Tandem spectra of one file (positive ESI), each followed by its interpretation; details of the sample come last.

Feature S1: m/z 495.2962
112.111: 8 C7H14N+ | 129.138: 4 C7H17N2+ | 155.117: 10 C8H15N2O+ | 225.091: 7 | 253.083: 3 |
350.175: 5 | 421.211: 11 C25H29N2O4+ | 422.215: 3 | 452.253: 11 C26H34N3O4+ | 466.269: 33 C27H36N3O4+ |
467.276: 9 | 478.271: 13 | 479.275: 4 | 495.296: 100 C28H39N4O4+ precursor
ID: Likely formula C28H38N4O4 ([M+H]+, ion C28H39N4O4+). Likely class: Macrolactams. Confidence 0.77. Retention time: 2.8 min.
Structure candidates for C28H38N4O4 [M+H]+, most likely first: 0.17 O=C1CC2NCCCNCCCCN(CCCN1)C(=O)CCc1ccc(O)c(c1)Oc1ccc2cc1 (in silico); 0.83 other

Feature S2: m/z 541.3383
112.111: 10 C7H14N+ | 129.137: 17 C7H17N2+ | 151.074: 11 C9H11O2+ | 191.069: 87 C11H11O3+ | 192.073: 11 |
206.113: 8 | 248.129: 18 | 319.200: 9 C18H27N2O3+ | 360.226: 6 C20H30N3O3+ | 362.243: 7 |
377.254: 33 | 393.281: 6 C21H37N4O3+ | 524.316: 8 | 541.338: 100 C30H45N4O5+ precursor
ID: Likely formula C30H44N4O5 ([M+H]+, ion C30H45N4O5+). Confidence 0.87. Retention time: 2.9 min.

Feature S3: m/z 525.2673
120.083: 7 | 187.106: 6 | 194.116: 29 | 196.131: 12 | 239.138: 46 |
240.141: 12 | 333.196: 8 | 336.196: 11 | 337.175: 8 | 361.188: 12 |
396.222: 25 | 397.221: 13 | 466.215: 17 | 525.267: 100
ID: Neutral losses: C5H7NO3 to 396.222. Retention time: 3.5 min.

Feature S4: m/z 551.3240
129.102: 4 C6H13N2O+ | 156.078: 4 | 191.069: 17 C11H11O3+ | 192.072: 4 | 239.144: 4 |
247.125: 4 | 248.129: 7 | 277.190: 5 C16H25N2O2+ | 467.246: 4 | 551.323: 100 C31H43N4O5+ precursor
ID: Likely formula C31H42N4O5 ([M+H]+, ion C31H43N4O5+). A better scan would help confirm this. Confidence 0.73. Retention time: 3.5 min.
Structure candidates for C31H42N4O5 [M+H]+, most likely first: 0.12 COc1ccc(C=CC(=O)N2CCCCN(C=O)CCCNC(c3ccccc3)CC(=O)NCCC2)cc1OC (in silico); 0.88 other

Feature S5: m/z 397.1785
137.083: 2 | 148.074: 8 C9H10NO+ | 163.100: 2 | 164.104: 2 | 176.106: 13 C11H14NO+ |
177.108: 2 | 190.121: 2 | 192.101: 3 | 192.137: 13 C12H18NO+ | 193.140: 2 |
216.138: 16 C14H18NO+ | 217.140: 2 | 234.148: 100 C14H20NO2+ | 235.151: 15
ID: Ion formula probably C19H29N2O5S+. Confidence 0.56. Retention time: 3.7 min.

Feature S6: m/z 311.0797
92.050: 18 C6H6N+ from *c1ccc(N)cc1 | 108.044: 37 C6H6NO+ | 127.049: 4 | 141.053: 3 | 154.060: 11 C6H8N3O2+ from *Nc1cc(OC)nc(OC)n1 |
155.068: 6 | 156.010: 41 C6H6NO2S+ from *S(=O)(=O)c1ccc(N)cc1 | 156.075: 100 C6H10N3O2+ from *Nc1cc(OC)nc(OC)n1 | 157.078: 6 | 173.057: 9 |
218.022: 10 C6H8N3O4S+ from *S(=O)(=O)Nc1cc(OC)nc(OC)n1 | 230.078: 5 | 245.102: 11 C12H13N4O2+ | 311.080: 16 C12H15N4O4S+ precursor
ID: Likely Sulfadimethoxine, COc1cc(NS(=O)(=O)c2ccc(N)cc2)nc(OC)n1 (C12H14N4O4S, [M+H]+). Likely class: Benzene and substituted derivatives. Confidence 0.79. Retention time: 3.9 min.
Structure candidates for C12H14N4O4S [M+H]+, most likely first: 0.79 Sulfadimethoxine, COc1cc(NS(=O)(=O)c2ccc(N)cc2)nc(OC)n1; 0.09 sulphamoprine, COc1cc(OC)nc(NS(=O)(=O)c2ccc(N)cc2)n1; 0.05 Sulfadoxine, COc1ncnc(NS(=O)(=O)c2ccc(N)cc2)c1OC; 0.07 other

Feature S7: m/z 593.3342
271.142: 1 | 285.158: 1 | 343.165: 100 | 344.172: 87 C22H22N3O+ | 345.175: 19 |
346.178: 2 | 466.234: 5 | 467.239: 5 C28H35O6+ | 468.250: 14 C31H34NO3+ | 469.255: 12 C28H37O6+ |
470.260: 4 | 591.318: 16 | 593.332: 24 C33H45N4O6+ precursor
ID: Likely formula C33H44N4O6 ([M+H]+, ion C33H45N4O6+). Likely class: Tetrapyrroles and derivatives. Confidence 0.88. Retention time: 4.1 min.
Structure candidates for C33H44N4O6 [M+H]+, most likely first: 0.12 CCC1=C(C)C(=O)NC1CC1=NC(=Cc2[nH]c(CC3NC(=O)C(CC)C3C)c(C)c2CCC(=O)O)C(CCC(=O)O)=C1C (in silico); 0.04 CCC=C(C)C(Cc1[nH]c(C=C2N=C(CC3NC(=O)C(C)=C3CC)C(C)=C2CCC(=O)O)c(CCC(=O)O)c1C)NC=O; 0.84 other

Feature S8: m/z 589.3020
299.139: 41 | 300.144: 7 | 346.194: 9 C15H28N3O6+ | 347.197: 10 | 348.209: 12 C15H30N3O6+ |
392.203: 8 C21H30NO6+ | 405.203: 6 | 406.209: 18 C24H28N3O3+ | 421.236: 6 | 464.221: 38 C31H30NO3+ |
465.222: 32 C28H33O6+ | 466.234: 100 | 467.241: 33 | 589.294: 9 C33H41N4O6+ precursor
ID: Likely formula C33H40N4O6 ([M+H]+, ion C33H41N4O6+). Likely class: Tetrapyrroles and derivatives. Confidence 0.83. Retention time: 4.7 min.
Structure candidates for C33H40N4O6 [M+H]+, most likely first: 0.13 CC=C1C(=CC2=NC(=Cc3[nH]c(CC4NC(=O)C(CC)=C4C)c(C)c3CCC(=O)O)C(CCC(=O)O)=C2C)NC(=O)C1C (in silico); 0.87 other

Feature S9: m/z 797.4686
141.017: 45 C6H5O4+ | 145.050: 12 C6H9O4+ | 159.028: 16 C6H7O5+ | 163.059: 26 C6H11O5+ | 189.163: 13 C14H21+ |
203.178: 25 C15H23+ | 217.193: 18 C16H25+ | 219.173: 14 C15H23O+ | 247.203: 13 C17H27O+ | 405.352: 17 C23H49O5+ |
423.361: 100 C30H47O+ | 424.365: 33 | 441.372: 80 C30H49O2+ | 442.375: 28
ID: Tentatively Soyasaponin III, CC1(C)CC(O)C2(C)CCC3(C)C(=CCC4C5(C)CCC(OC6OC(C(=O)O)C(O)C(O)C6OC6OC(CO)C(O)C(O)C6O)C(C)(CO)C5CCC43C)C2C1 or a related isomer (C42H68O14, [M+H]+). Likely class: Prenol lipids. Confidence 0.69. Retention time: 5.4 min.
Structure candidates for C42H68O14 [M+H]+, most likely first: 0.69 Soyasaponin III, CC1(C)CC(O)C2(C)CCC3(C)C(=CCC4C5(C)CCC(OC6OC(C(=O)O)C(O)C(O)C6OC6OC(CO)C(O)C(O)C6O)C(C)(CO)C5CCC43C)C2C1; 0.07 CC1(C)CC2C3=CCC4C5(C)CCC(OC6OC(C(=O)O)C(O)C(O)C6OC6OC(CO)C(O)C(O)C6O)C(C)(CO)C5CCC4(C)C3(C)CCC2(C)CC1O; 0.24 other

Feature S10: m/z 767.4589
141.018: 49 C6H5O4+ | 163.146: 21 C12H19+ | 177.039: 17 C6H9O6+ | 177.164: 18 C13H21+ | 203.179: 29 C15H23+ |
215.180: 15 | 217.194: 21 C16H25+ | 219.174: 17 C15H23O+ | 233.189: 17 C16H25O+ | 405.350: 17 C30H45+ |
423.361: 100 C30H47O+ | 424.366: 33 | 441.373: 82 C30H49O2+ | 442.374: 31
ID: [M+H]+ of C41H66O13; probably Soyasaponin IV, CC1(C)CC(O)C2(C)CCC3(C)C(=CCC4C5(C)CCC(OC6OC(C(=O)O)C(O)C(O)C6OC6OCC(O)C(O)C6O)C(C)(CO)C5CCC43C)C2C1 or a near isomer. Confidence 0.84. Retention time: 5.5 min.
Structure candidates for C41H66O13 [M+H]+, most likely first: 0.31 Soyasaponin IV, CC1(C)CC(O)C2(C)CCC3(C)C(=CCC4C5(C)CCC(OC6OC(C(=O)O)C(O)C(O)C6OC6OCC(O)C(O)C6O)C(C)(CO)C5CCC43C)C2C1; 0.05 CC1(C)CC(O)C2(C)CCC3(C)C(=CCC4C5(C)CCC(OC6OC(C(=O)O)C(O)C(O)C6OC6OC(CO)C(O)C6O)C(C)(CO)C5CCC43C)C2C1; 0.64 other

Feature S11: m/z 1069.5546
127.037: 16 C6H7O3+ | 141.017: 11 C6H5O4+ | 145.048: 35 C6H9O4+ | 147.063: 11 C6H11O4+ | 203.175: 9 |
217.192: 10 C16H25+ | 305.081: 7 C19H13O4+ | 405.350: 22 C30H45+ | 423.361: 100 C30H47O+ | 424.367: 35 |
425.368: 11 | 441.373: 11 C30H49O2+ | 567.404: 13 | 599.396: 9 C29H59O12+
ID: [M+H]+ of C54H84O21; probably Soyasaponin bg, CC1=C(O)C(=O)CC(OC2CC(C)(C)CC3C4=CCC5C6(C)CCC(OC7OC(C(=O)O)C(O)C(O)C7OC7OC(CO)C(O)C(O)C7OC7OC(C)C(O)C(O)C7O)C(C)(CO)C6CCC5(C)C4(C)CCC23C)O1 or a near isomer. Confidence 0.71. Retention time: 5.6 min.
Structure candidates for C54H84O21 [M+H]+, most likely first: 0.71 Soyasaponin bg, CC1=C(O)C(=O)CC(OC2CC(C)(C)CC3C4=CCC5C6(C)CCC(OC7OC(C(=O)O)C(O)C(O)C7OC7OC(CO)C(O)C(O)C7OC7OC(C)C(O)C(O)C7O)C(C)(CO)C6CCC5(C)C4(C)CCC23C)O1; 0.29 other

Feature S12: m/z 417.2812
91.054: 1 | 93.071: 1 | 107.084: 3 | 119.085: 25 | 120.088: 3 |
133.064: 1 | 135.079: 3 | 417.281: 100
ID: By mass alone: 119.085 C9H11+. Retention time: 5.8 min.

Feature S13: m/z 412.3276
91.053: 6 C7H7+ | 107.085: 8 C8H11+ | 117.071: 3 | 119.084: 100 C9H11+ | 120.087: 5 |
135.079: 11 C9H11O+
ID: [M+NH4]+ of C20H42O7; best candidate, uncertain: CCCCCCCCOCCOCCOCCOCCOCCOCCO. Likely class: Organooxygen compounds. Confidence 0.54. Retention time: 5.8 min.
Structure candidates for C20H42O7 [M+NH4]+, most likely first: 0.54 CCCCCCCCOCCOCCOCCOCCOCCOCCO; 0.46 other

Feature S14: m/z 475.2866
161.129: 5 | 417.283: 22 C22H41O7+ | 418.284: 5 | 475.286: 100 C22H44NaO9+ precursor
ID: [M+Na]+ of C22H44O9; best candidate, uncertain: CCCCCCCCOCCOCCOCCOCCOCCOCCOCC(=O)O. Confidence 0.62. Retention time: 5.9 min.
Structure candidates for C22H44O9 [M+Na]+, most likely first: 0.62 CCCCCCCCOCCOCCOCCOCCOCCOCCOCC(=O)O; 0.38 other

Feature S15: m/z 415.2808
95.086: 4 C7H11+ | 107.086: 3 C8H11+ | 133.101: 3 C10H13+ | 135.115: 6 C10H15+ | 147.115: 4 C11H15+ |
149.128: 4 | 187.147: 3 C14H19+ | 207.136: 2 | 247.168: 4 C16H23O2+ | 275.199: 3 C18H27O2+ |
357.278: 12 C24H37O2+ | 358.284: 5 | 413.265: 9 | 415.282: 100 C24H40NaO4+ precursor
ID: [M+Na]+ of C24H40O4; probably Deoxycholic acid, CC(CCC(=O)O)C1CCC2C3CCC4CC(O)CCC4(C)C3CC(O)C12C or a near isomer. Likely class: Steroids and steroid derivatives. Confidence 0.84. Retention time: 6.0 min.
Structure candidates for C24H40O4 [M+Na]+, most likely first: 0.37 Deoxycholic acid, CC(CCC(=O)O)C1CCC2C3CCC4CC(O)CCC4(C)C3CC(O)C12C; 0.08 ChenoDeoxyCholic acid, CC(CCC(=O)O)C1CCC2C3C(O)CC4CC(O)CCC4(C)C3CCC12C; 0.06 CC(CCC(=O)O)C1CCC2C3CCC4CC(O)CCC4(C)C3C(O)CC12C; 0.04 1beta,3alpha-Dihydroxy-5beta-cholan-24-oic Acid, CC(CCC(=O)O)C1CCC2C3CCC4CC(O)CC(O)C4(C)C3CCC12C; 0.03 Avideoxycholic acid, CC(CCC(=O)O)C1C(O)CC2C3CCC4CC(O)CCC4(C)C3CCC21C; 0.42 other

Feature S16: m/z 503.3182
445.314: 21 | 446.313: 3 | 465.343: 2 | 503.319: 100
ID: Ion formula probably C24H48NaO9+. Confidence 0.59. Retention time: 6.6 min.
Structure candidates for C24H48O9 [M+Na]+, most likely first: 0.43 CCCCCCCCCCOCCOCCOCCOCCOCCOCCOCC(=O)O; 0.57 other

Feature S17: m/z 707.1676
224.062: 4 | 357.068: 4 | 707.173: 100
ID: Likely siloxane background ion. A better scan would help confirm this. Confidence 0.93. Retention time: 9.6 min.

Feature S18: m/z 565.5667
281.293: 17 C18H37N2+ | 282.231: 2 | 282.279: 94 C18H36NO+ | 283.282: 20 | 284.283: 2 |
299.306: 20 C18H39N2O+ | 300.309: 3 | 309.326: 20 C20H41N2+ | 310.310: 100 C20H40NO+ | 311.313: 22 |
312.318: 3 | 327.337: 21 C20H43N2O+ | 328.338: 4 | 565.565: 8 C36H73N2O2+ precursor
ID: [M+H]+ of C36H72N2O2; probably N-[2-(hexadecanoylamino)ethyl]octadecanamide, CCCCCCCCCCCCCCCCCC(=O)NCCNC(=O)CCCCCCCCCCCCCCC or a near isomer. Likely class: Fatty Acyls. Confidence 0.73. Retention time: 9.7 min.
Structure candidates for C36H72N2O2 [M+H]+, most likely first: 0.73 N-[2-(hexadecanoylamino)ethyl]octadecanamide, CCCCCCCCCCCCCCCCCC(=O)NCCNC(=O)CCCCCCCCCCCCCCC; 0.27 other

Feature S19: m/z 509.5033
226.218: 12 | 227.220: 5 | 243.242: 5 C14H31N2O+ | 253.262: 16 C16H33N2+ | 254.248: 75 C16H32NO+ |
255.249: 15 | 271.273: 16 C16H35N2O+ | 281.297: 9 | 282.279: 100 C18H36NO+ | 283.282: 22 |
284.284: 7 | 299.305: 20 C18H39N2O+ | 309.328: 5 | 310.311: 15
ID: Tentatively N-[2-(tetradecanoylamino)ethyl]hexadecanamide, CCCCCCCCCCCCCCCC(=O)NCCNC(=O)CCCCCCCCCCCCC or a related isomer (C32H64N2O2, [M+H]+). Likely class: Fatty Acyls. Confidence 0.50. Retention time: 10.6 min.
Structure candidates for C32H64N2O2 [M+H]+, most likely first: 0.50 N-[2-(tetradecanoylamino)ethyl]hexadecanamide, CCCCCCCCCCCCCCCC(=O)NCCNC(=O)CCCCCCCCCCCCC; 0.50 other

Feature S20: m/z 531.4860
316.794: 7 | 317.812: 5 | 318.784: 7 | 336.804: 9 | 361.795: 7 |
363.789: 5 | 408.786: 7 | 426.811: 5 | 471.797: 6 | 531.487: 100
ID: The ion is C32H64N2NaO2+. Another ion of the same compound would help confirm this. Retention time: 10.6 min.

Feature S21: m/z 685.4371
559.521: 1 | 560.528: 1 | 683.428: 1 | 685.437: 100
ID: The ion is C42H63NaO4P+. Another ion of the same compound would help confirm this. Retention time: 11.4 min.

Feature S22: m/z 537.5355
281.294: 17 C18H37N2+ | 282.279: 100 C18H36NO+ | 283.282: 17 | 284.286: 2 | 299.304: 20 C18H39N2O+ |
300.307: 4 | 301.312: 1 | 310.308: 1 | 537.538: 3 C34H69N2O2+ precursor
ID: Tentatively N-[2-(hexadecanoylamino)ethyl]hexadecanamide, CCCCCCCCCCCCCCCC(=O)NCCNC(=O)CCCCCCCCCCCCCCC or a related isomer (C34H68N2O2, [M+H]+). Likely class: Fatty Acyls. Confidence 0.68. Retention time: 11.4 min.
Structure candidates for C34H68N2O2 [M+H]+, most likely first: 0.68 N-[2-(hexadecanoylamino)ethyl]hexadecanamide, CCCCCCCCCCCCCCCC(=O)NCCNC(=O)CCCCCCCCCCCCCCC; 0.32 other

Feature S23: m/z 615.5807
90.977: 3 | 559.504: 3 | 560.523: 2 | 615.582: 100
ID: Likely inorganic or metal-containing ion. A better scan would help confirm this. Confidence 0.78. Retention time: 11.7 min.

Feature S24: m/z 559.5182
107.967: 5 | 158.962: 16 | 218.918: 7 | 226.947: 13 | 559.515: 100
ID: Likely inorganic or metal-containing ion. A better scan would help confirm this. Confidence 0.72. Retention time: 12.0 min.

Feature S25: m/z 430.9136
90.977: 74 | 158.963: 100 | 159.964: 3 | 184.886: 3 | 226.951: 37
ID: Likely salt cluster ion: C6H6O12Na7+. Confidence 0.84. Retention time: 12.1 min.

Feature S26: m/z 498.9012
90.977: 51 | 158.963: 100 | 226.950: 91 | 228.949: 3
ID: Likely salt cluster ion: C7H3O10F6Na6+. Confidence 0.96. Retention time: 12.1 min.

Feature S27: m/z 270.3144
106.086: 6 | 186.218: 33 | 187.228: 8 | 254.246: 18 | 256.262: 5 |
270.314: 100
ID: Ion formula probably C18H40N+. Retention time: 12.2 min.

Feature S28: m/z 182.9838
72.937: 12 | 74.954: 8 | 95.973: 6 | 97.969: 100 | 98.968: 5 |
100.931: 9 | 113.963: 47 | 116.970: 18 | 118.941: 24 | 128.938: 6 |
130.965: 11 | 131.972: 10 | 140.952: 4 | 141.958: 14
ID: Likely inorganic or metal-containing ion. Confidence 0.80. Retention time: 12.3 min.

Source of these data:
Source: Mus musculus
Mass spectrometer: maXis
Run details: latitude and longitude as deposited: 34.15 N, 118.14 W; extract: 50% methanol; material: fecal pellet; treatment: DREADD stimulation; method: C18 UHPLC maXis positive; genotype: ChAT-Cre; time: post-injection day 1
Study: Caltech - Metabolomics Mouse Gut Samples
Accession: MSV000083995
